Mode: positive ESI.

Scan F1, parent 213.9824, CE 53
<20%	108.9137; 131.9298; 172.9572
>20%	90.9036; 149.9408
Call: Likely inorganic or metal-containing ion. Confidence 0.80. Eluted at 29.2 min.

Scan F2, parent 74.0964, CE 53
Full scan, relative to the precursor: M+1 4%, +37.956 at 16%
<20%	56.0500; 56.1986; 57.0704 [C4H9+]; 58.0656 [C3H8N+]; 59.0735
>20%	74.0967 [C4H12N+ precursor]
Call: The ion is C4H12N+. Likely class: Organonitrogen compounds. Confidence 1.00. Eluted at 29.2 min.
Chance of each structure: Tetramethylammonium, C[N+](C)(C)C as [M]+ 0.30 | N,N-Dimethylethylamine, CCN(C)C as [M+H]+ 0.09 | something else 0.61

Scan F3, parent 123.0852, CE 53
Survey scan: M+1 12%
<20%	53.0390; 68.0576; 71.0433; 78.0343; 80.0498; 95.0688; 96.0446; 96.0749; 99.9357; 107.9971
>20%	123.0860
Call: Mass differences fit HCN to 96.0749. Eluted at 29.2 min.

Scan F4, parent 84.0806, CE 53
>20%	56.0500 [C3H6N+]; 64.0645; 84.0810 [C5H10N+ precursor]
Call: The ion is C5H10N+. This scan alone may not settle the call. Confidence 0.98. The spectrum may be mixed. Eluted at 29.3 min.
Chance of each structure for C5H11NO [M+H-H2O]+: N-Butylformamide, CCCCNC=O 0.16 | Diethylformamide, CCN(C=O)CC 0.03 | something else 0.81

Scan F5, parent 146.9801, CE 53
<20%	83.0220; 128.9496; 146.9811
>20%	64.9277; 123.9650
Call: Likely inorganic or metal-containing ion. Confidence 0.65. Eluted at 29.3 min.

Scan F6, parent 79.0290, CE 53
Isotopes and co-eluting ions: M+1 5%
<20%	53.8619; 56.6990; 61.6939; 79.0295 [C4H3N2+ precursor]
>20%	52.0188 [C3H2N+]
Call: The ion is C4H3N2+. This scan alone may not settle the call. Confidence 0.93. Eluted at 29.2 min.
Chance of each structure for C4H2N2 [M+H]+: fumaronitrile, N#CC=CC#N 0.10 | 2,6-diazabicyclo[2.2.0]hexa-1(6),2,4-triene, c1nc2ncc1-2 0.03 | something else 0.87

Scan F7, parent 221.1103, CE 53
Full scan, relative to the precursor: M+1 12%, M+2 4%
<20%	54.9139; 64.9749; 76.9211; 76.9672; 121.0888 [C8H11N+•]; 164.0523
>20%	71.9904 [C2H2NS+]; 90.0375 [C3H8NS+]; 105.0703 [C8H9+ (piece *c1c(C)cccc1C)]; 141.9814; 221.1121 [C12H17N2S+ precursor]
Call: [M+H]+ of C12H16N2S: Xylazine, Cc1cccc(C)c1NC1=NCCCS1. Likely class: Benzene and substituted derivatives. This scan alone may not settle the call. Confidence 0.91. Eluted at 29.3 min.
Chance of each structure for C12H16N2S [M+H]+: Xylazine, Cc1cccc(C)c1NC1=NCCCS1 0.91 | something else 0.09

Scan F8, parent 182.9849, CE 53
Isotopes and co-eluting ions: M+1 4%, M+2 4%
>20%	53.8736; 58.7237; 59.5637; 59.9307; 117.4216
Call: Likely inorganic or metal-containing ion. This scan alone may not settle the call. Confidence 0.78. Eluted at 29.3 min.

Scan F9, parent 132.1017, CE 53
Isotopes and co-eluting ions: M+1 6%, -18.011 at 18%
<20%	61.0205; 91.1012; 116.9039
>20%	86.0965 [C5H12N+]
Call: Ion C6H14NO2+, likely [M+H]+ of C6H13NO2; structure open. Confidence 0.81. Eluted at 29.2 min.
Chance of each structure for C6H13NO2 [M+H]+: Isoleucine, CCC(C)C(N)C(=O)O 0.27 | Leucine, CC(C)CC(N)C(=O)O 0.05 | something else 0.68

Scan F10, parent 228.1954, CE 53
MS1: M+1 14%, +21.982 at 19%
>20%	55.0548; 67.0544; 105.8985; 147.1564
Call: Ion formula probably C13H26NO2+. Some main peaks are unassigned, so the spectrum may be mixed. Eluted at 29.3 min.

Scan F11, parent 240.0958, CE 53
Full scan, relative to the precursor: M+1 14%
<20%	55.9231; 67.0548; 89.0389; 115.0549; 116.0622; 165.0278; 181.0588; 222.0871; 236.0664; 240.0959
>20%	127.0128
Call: The ion is C13H17ClNO+. What was isolated is the M+2 isotope of that ion. Eluted at 29.2 min.

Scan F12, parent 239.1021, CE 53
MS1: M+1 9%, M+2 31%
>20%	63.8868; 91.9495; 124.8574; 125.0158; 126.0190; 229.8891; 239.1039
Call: Ion formula probably C11H15N2O4+. This scan alone may not settle the call. Some main peaks are unassigned, so the spectrum may be mixed. Eluted at 29.2 min.

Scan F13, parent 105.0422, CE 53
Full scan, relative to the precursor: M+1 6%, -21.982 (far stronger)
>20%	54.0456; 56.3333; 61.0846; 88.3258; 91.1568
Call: The ion is C4H6N2Na+. This ion alone may not settle the call. Some main peaks are unassigned, so the spectrum may be mixed. Eluted at 29.3 min.

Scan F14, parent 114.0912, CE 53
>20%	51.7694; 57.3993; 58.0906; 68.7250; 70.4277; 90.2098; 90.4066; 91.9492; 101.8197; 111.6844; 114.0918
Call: The ion is C6H12NO+. This scan alone may not settle the call. Some main peaks are unassigned, so the spectrum may be mixed. The spectrum may be mixed. Eluted at 29.2 min.

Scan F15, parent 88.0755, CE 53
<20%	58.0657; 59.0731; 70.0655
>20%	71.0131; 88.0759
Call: Ion C4H10NO+, likely [M+H]+ of C4H9NO; structure open. Some main peaks are unassigned, so the spectrum may be mixed. The spectrum may be mixed. Eluted at 29.3 min.

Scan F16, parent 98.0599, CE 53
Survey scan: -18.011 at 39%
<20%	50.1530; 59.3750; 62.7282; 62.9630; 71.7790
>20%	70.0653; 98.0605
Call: The ion is C5H8NO+. This scan alone may not settle the call. Eluted at 29.2 min.

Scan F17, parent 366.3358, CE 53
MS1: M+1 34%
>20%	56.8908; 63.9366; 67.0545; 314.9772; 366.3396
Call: Ion formula probably C23H44NO2+. Eluted at 29.2 min.

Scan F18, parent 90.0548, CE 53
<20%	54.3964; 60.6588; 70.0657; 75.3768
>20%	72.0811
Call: The ion is C3H8NO2+. Some main peaks are unassigned, so the spectrum may be mixed. Eluted at 29.2 min.

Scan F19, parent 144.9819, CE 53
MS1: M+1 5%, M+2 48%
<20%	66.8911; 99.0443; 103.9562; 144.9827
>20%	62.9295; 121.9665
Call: Likely inorganic or metal-containing ion. Confidence 0.80. Eluted at 29.1 min.

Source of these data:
Sample origin: Rattus norvegicus
Mass spectrometer: Thermo Q Exactive Orbitrap
Study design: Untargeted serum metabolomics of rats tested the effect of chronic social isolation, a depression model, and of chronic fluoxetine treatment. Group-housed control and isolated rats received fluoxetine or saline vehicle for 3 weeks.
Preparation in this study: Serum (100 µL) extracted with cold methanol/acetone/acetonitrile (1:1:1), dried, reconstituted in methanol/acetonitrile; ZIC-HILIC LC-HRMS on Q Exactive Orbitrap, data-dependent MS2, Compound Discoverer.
Run details: material: serum; health: control (group housed); time: 3 weeks treatment; dose: 15 mg/kg/day; treatment: fluoxetine
Dataset: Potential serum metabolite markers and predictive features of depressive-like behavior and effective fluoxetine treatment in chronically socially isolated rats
